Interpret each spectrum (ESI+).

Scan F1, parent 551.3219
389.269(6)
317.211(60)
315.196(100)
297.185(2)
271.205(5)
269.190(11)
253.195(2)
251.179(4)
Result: Ion formula probably C30H47O9+. Another ion of the same compound would help confirm this. Estimated probability 0.79. Retention time: 7.5 min.
Peaks:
269.190: C19H25O+
271.205: C19H27O+
315.196: C20H27O3+
317.211: C20H29O3+
389.269: C24H37O4+

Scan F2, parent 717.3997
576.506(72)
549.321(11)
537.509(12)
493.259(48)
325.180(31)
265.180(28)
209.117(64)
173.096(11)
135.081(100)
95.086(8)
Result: Ion formula probably C43H57O9+. Estimated probability 0.61. Retention time: 8.1 min.
Peaks:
95.086: C7H11+
135.081: C9H11O+
173.096: C12H13O+
209.117: C12H17O3+
265.180: C16H25O3+
325.180: C21H25O3+
493.259: C30H37O6+
549.321: C34H45O6+

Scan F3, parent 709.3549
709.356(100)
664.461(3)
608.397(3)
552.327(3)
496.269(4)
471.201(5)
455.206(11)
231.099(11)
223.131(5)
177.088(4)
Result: Ion formula probably C38H54NaO11+. Another ion of the same compound would help confirm this. Estimated probability 0.70. Retention time: 7.7 min.
Peaks:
177.088: C9H14NaO2+
223.131: C11H20NaO3+
231.099: C12H16NaO3+
496.269: C26H40O9+•
709.356: C38H54NaO11+ precursor

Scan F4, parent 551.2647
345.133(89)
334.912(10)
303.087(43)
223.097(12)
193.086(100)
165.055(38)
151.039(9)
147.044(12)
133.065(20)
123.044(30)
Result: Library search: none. Tentative formulas, best first: C32H39O8+ (85% of fragment height). Under C32H39O8+: fragment formulas: 345.133 C19H21O6+, 303.087 C16H15O6+, 223.097 C12H15O4+, 193.086 C11H13O3+, 165.055 C9H9O3+, 151.039 C8H7O3+, 147.044 C9H7O2+, 133.065 C9H9O+, 123.044 C7H7O2+. Retention time: 7.4 min.

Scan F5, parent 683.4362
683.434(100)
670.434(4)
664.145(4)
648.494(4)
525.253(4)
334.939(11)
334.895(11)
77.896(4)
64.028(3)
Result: Ion formula C35H64NaO11+; adduct and structure open. Another ion of the same compound would help confirm this. Retention time: 8.5 min.

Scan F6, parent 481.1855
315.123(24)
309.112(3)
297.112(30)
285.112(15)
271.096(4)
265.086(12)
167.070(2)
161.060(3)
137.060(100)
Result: Ion formula probably C27H29O8+. Estimated probability 0.86. Retention time: 7.7 min.
Peaks:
137.060: C8H9O2+
265.086: C17H13O3+
285.112: C17H17O4+
297.112: C18H17O4+
315.123: C18H19O5+

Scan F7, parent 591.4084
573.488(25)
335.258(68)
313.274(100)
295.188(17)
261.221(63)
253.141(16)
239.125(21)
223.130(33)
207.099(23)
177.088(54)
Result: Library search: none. No confident formula. Retention time: 7.8 min.

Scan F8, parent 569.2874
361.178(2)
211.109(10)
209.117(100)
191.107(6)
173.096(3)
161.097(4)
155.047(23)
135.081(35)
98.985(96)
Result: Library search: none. Tentative formulas, best first: C29H46O9P+ (98% of fragment height); C34H42NaO6+ (100% of fragment height). By mass alone: 135.081 C9H11O+. Retention time: 7.6 min.

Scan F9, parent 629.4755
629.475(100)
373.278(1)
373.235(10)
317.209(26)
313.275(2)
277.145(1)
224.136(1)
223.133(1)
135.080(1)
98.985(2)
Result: Ion formula probably C37H66NaO6+. Retention time: 7.9 min.
Peaks:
223.133: C13H19O3+
277.145: C16H21O4+
313.275: C19H37O3+
317.209: C18H30NaO3+
373.235: C21H34NaO4+
629.475: C37H66NaO6+ precursor

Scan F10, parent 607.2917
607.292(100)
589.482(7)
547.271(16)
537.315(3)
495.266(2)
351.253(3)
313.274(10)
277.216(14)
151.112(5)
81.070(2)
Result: Ion C36H39N4O5+, likely [M+H]+ of C36H38N4O5; structure open. Estimated probability 0.74. Retention time: 7.9 min.
Peaks:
81.070: C6H9+
151.112: C10H15O+
277.216: C18H29O2+
495.266: C32H35N2O3+
547.271: C34H35N4O3+
607.292: C36H39N4O5+ precursor

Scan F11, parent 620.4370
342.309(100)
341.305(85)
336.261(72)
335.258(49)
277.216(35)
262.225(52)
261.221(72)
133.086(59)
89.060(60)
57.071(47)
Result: Ion C32H62NO10+, likely [M+NH4]+ of C32H58O10; structure open. Estimated probability 0.96. Retention time: 8.2 min.
Peaks:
57.071: C4H9+
89.060: C4H9O2+
133.086: C6H13O3+
261.221: C18H29O+
277.216: C18H29O2+
335.258: C21H35O3+
341.305: C21H41O3+
Candidates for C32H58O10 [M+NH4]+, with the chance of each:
0.22 Igepal CA, CC(C)(C)CC(C)(C)c1ccc(OCCOCCOCCOCCOCCOCCOCCOCCOCCO)cc1
0.10 CCCCCCCCc1ccc(OCCOCCOCCOCCOCCOCCOCCOCCOCCO)cc1
0.68 none of these

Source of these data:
Species: Pinus banksiana
MS platform: Orbitrap Fusion
Setting: botanical garden, adult live plants
Material: leaf
Study: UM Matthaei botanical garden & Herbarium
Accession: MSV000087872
